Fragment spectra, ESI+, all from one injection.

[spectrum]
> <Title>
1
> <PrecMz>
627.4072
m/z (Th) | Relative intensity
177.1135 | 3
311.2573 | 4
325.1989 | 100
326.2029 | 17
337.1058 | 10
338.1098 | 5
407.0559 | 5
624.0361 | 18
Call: Best ion formula, uncertain: C32H60NaO10+. RT 448 s.

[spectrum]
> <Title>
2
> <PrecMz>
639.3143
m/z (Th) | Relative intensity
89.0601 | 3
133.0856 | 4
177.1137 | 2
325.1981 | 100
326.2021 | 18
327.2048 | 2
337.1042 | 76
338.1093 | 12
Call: Formula candidates: C36H47O10+, score 0.11. RT 447 s.

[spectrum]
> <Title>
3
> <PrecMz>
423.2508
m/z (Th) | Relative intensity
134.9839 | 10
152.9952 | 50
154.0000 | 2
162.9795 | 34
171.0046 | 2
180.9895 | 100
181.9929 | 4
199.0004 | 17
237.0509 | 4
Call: Tentatively dibutyl 2-dibutoxyphosphorylbutanedioate, CCCCOC(=O)CC(C(=O)OCCCC)P(=O)(OCCCC)OCCCC (C20H39O7P, [M+H]+). This scan alone may not settle the call. RT 449 s.
Peaks: 134.9839 = C3H4O4P+; 152.9952 = C3H6O5P+; 162.9795 = C4H4O5P+; 180.9895 = C4H6O6P+; 199.0004 = C4H8O7P+
Chance of each structure for C20H39O7P [M+H]+: dibutyl 2-dibutoxyphosphorylbutanedioate, CCCCOC(=O)CC(C(=O)OCCCC)P(=O)(OCCCC)OCCCC: 58%; other: 42%

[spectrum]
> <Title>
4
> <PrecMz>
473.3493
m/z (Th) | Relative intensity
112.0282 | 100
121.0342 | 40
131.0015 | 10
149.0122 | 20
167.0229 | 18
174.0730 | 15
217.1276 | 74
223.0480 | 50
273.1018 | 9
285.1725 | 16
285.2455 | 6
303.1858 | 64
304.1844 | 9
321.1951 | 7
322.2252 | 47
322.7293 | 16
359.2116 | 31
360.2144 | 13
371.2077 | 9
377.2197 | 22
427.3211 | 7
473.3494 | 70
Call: Best ion formula, uncertain: C26H49O7+. This scan alone may not settle the call. Some main peaks are unassigned, so the spectrum may be mixed. RT 428 s.

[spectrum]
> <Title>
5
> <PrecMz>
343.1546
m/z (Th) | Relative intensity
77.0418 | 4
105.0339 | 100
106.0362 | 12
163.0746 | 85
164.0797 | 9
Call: Tentatively Di(propylene glycol) dibenzoate, CC(COCC(C)OC(=O)c1ccccc1)OC(=O)c1ccccc1 (C20H22O5, [M+H]+). Class: Benzene and substituted derivatives. RT 462 s.
Peaks: 105.0339 = C7H5O+; 163.0746 = C10H11O2+
Chance of each structure for C20H22O5 [M+H]+: Di(propylene glycol) dibenzoate, CC(COCC(C)OC(=O)c1ccccc1)OC(=O)c1ccccc1: 61%; 2-(2-benzoyloxypropoxy)propyl benzoate, CC(COC(=O)c1ccccc1)OCC(C)OC(=O)c1ccccc1: 11%; 3-(3-benzoyloxypropoxy)propyl benzoate, O=C(OCCCOCCCOC(=O)c1ccccc1)c1ccccc1: 10%; 2-(1-benzoyloxypropan-2-yloxy)propyl benzoate, CC(COC(=O)c1ccccc1)OC(C)COC(=O)c1ccccc1: 9%; other: 9%

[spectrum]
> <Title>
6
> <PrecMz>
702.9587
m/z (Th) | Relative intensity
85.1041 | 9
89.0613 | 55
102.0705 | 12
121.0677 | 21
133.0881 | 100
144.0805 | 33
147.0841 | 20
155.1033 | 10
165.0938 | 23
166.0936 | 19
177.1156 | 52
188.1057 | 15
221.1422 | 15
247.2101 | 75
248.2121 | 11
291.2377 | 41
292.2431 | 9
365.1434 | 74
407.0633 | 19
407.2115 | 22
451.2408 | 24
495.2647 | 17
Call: By mass alone: 89.0613 C4H9O2+. Often a marker: 89.0613 (polyethylene glycol unit); isomers are possible. RT 417 s.

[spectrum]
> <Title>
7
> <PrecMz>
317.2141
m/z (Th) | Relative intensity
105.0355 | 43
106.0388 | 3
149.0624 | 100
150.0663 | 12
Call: Formula candidates: C17H33O3S+, score 0.28. RT 404 s.

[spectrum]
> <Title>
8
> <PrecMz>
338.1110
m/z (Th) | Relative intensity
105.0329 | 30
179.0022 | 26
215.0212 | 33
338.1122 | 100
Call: Best ion formula, uncertain: C18H18NaO5+. What was isolated is the M+1 isotope of that ion. RT 422 s.

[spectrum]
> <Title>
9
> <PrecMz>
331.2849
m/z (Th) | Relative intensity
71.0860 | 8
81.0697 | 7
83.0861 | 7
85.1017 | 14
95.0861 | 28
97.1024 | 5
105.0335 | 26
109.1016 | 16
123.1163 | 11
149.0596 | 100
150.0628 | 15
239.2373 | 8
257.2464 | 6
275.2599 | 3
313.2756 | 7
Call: The ion is C19H39O4+. This scan alone may not settle the call. RT 471 s.

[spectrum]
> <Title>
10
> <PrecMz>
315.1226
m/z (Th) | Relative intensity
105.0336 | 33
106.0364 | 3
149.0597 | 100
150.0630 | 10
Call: Likely Diethylene glycol dibenzoate, O=C(OCCOCCOC(=O)c1ccccc1)c1ccccc1 or a close isomer (C18H18O5, [M+H]+). RT 458 s.
Peaks: 105.0336 = C7H5O+; 149.0597 = C9H9O2+
Chance of each structure for C18H18O5 [M+H]+: Diethylene glycol dibenzoate, O=C(OCCOCCOC(=O)c1ccccc1)c1ccccc1: 42%; other: 58%

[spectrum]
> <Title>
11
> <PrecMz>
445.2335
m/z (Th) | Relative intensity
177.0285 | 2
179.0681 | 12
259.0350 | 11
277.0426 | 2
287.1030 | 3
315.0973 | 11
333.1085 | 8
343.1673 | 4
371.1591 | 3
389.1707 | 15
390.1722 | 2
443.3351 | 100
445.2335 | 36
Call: Best ion formula, uncertain: C20H39NaO7P+. RT 449 s.

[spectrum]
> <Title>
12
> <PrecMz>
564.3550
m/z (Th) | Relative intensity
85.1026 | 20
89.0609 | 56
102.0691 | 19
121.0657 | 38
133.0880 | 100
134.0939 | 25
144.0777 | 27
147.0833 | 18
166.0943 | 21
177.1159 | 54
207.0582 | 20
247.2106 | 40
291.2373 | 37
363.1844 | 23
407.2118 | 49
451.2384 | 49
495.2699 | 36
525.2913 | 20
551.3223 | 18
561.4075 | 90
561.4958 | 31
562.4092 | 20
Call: By mass alone: 89.0609 C4H9O2+, 85.1026 C6H13+. Often a marker: 89.0609 (polyethylene glycol unit); isomers are possible. RT 414 s.

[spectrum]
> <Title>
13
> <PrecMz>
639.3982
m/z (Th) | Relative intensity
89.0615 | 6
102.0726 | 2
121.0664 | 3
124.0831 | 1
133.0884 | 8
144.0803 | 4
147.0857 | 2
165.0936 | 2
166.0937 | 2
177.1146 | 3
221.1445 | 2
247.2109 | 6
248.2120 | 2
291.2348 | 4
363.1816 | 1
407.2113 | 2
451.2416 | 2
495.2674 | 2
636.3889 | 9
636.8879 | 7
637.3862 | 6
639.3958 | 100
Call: By mass alone: 89.0615 C4H9O2+. Often a marker: 89.0615 (polyethylene glycol unit); isomers are possible. RT 420 s.

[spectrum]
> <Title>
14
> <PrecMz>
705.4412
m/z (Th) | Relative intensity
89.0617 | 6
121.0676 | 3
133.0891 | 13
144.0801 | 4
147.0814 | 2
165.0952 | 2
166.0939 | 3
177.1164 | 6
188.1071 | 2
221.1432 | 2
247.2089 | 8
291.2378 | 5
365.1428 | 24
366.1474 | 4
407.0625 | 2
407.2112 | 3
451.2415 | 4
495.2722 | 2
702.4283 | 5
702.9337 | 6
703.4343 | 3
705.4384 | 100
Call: By mass alone: 89.0617 C4H9O2+. Often a marker: 89.0617 (polyethylene glycol unit); isomers are possible. RT 418 s.

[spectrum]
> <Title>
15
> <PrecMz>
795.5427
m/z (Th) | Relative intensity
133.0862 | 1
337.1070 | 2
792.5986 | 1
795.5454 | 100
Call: Best ion formula, uncertain: C39H80NaO14+. Another ion of the same compound would help confirm this. RT 438 s.

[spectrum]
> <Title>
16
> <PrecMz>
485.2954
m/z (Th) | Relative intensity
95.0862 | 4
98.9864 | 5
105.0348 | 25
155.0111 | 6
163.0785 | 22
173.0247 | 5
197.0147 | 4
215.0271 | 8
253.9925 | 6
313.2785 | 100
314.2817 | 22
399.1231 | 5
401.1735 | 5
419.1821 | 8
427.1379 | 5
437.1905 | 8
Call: Best ion formula, uncertain: C24H47NaO6P+. Another ion of the same compound would help confirm this. Some main peaks are unassigned, so the spectrum may be mixed. RT 404 s.

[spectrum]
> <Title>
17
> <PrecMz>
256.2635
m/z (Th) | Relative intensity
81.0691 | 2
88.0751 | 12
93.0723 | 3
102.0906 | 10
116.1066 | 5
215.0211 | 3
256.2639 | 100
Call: Tentatively Palmitamide, CCCCCCCCCCCCCCCC(N)=O or a related isomer (C16H33NO, [M+H]+). Class: Fatty Acyls. RT 467 s.
Peaks: 81.0691 = C6H9+; 88.0751 = C4H10NO+; 102.0906 = C5H12NO+; 116.1066 = C6H14NO+; 256.2639 = precursor
Chance of each structure for C16H33NO [M+H]+: Palmitamide, CCCCCCCCCCCCCCCC(N)=O: 48%; N-methylpentadecanamide, CCCCCCCCCCCCCCC(=O)NC: 5%; other: 47%

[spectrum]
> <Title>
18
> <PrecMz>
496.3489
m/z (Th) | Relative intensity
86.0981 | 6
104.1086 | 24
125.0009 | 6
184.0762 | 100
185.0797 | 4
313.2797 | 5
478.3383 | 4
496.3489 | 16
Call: Formula candidates: C24H50NO9+, score 0.88. Under C24H50NO9+: main product ions: 184.0762 C12H10NO+, 104.1086 C5H14NO+, 86.0981 C5H12N+. RT 392 s.

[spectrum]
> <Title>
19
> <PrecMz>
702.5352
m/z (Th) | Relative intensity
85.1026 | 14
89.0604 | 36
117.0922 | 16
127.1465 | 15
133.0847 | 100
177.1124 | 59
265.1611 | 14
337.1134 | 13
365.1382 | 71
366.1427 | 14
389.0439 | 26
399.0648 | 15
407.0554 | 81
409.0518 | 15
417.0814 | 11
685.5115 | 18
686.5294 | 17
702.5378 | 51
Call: Best ion formula, uncertain: C35H76NO12+. RT 436 s.
Peaks: 85.1026 = C6H13+; 89.0604 = C4H9O2+; 117.0922 = C6H13O2+; 127.1465 = C9H19+; 133.0847 = C6H13O3+; 177.1124 = C8H17O4+; 265.1611 = C19H21O+; 685.5115 = C35H73O12+ loss of NH3; 702.5378 = precursor
Chance of each structure for C35H72O12 [M+NH4]+: CCCCCCCCCCCCCOCCOCCOCCOCCOCCOCCOCCOCCOCCOCCOCCO: 34%; CC(C)CCCCCCCCCCOCCOCCOCCOCCOCCOCCOCCOCCOCCOCCOCCO: 4%; other: 62%

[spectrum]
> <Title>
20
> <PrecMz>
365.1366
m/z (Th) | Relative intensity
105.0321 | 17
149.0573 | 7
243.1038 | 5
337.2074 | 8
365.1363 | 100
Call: Best ion formula, uncertain: C20H22NaO5+. RT 455 s.
Peaks: 149.0573 = C7H10NaO2+; 243.1038 = C15H15O3+; 365.1363 = precursor
Chance of each structure for C20H22O5 [M+Na]+: 2-(2-benzoyloxypropoxy)propyl benzoate, CC(COC(=O)c1ccccc1)OCC(C)OC(=O)c1ccccc1: 12%; other: 88%

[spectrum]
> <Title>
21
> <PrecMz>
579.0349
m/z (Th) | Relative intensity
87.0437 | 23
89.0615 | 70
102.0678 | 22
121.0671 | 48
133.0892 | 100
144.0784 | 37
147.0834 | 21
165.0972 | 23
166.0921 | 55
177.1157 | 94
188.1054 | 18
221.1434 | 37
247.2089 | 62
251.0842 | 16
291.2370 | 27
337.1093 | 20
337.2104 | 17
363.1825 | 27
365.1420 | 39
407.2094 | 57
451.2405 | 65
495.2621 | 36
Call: By mass alone: 89.0615 C4H9O2+, 87.0437 C4H7O2+. Often a marker: 89.0615 (polyethylene glycol unit); isomers are possible. RT 415 s.

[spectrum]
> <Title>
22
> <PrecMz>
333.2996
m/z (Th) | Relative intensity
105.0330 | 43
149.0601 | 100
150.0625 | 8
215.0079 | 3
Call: Best ion formula, uncertain: C19H41O4+. This scan alone may not settle the call. RT 452 s.

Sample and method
Organism or sample type: Homo sapiens
Mass spectrometer: maXis
Preparation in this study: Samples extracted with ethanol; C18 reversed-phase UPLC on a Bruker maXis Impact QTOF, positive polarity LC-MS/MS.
Material: feces
Clinical group: healthy late preterm infant
Method: C18 RP-UPLC maXis Impact positive mode
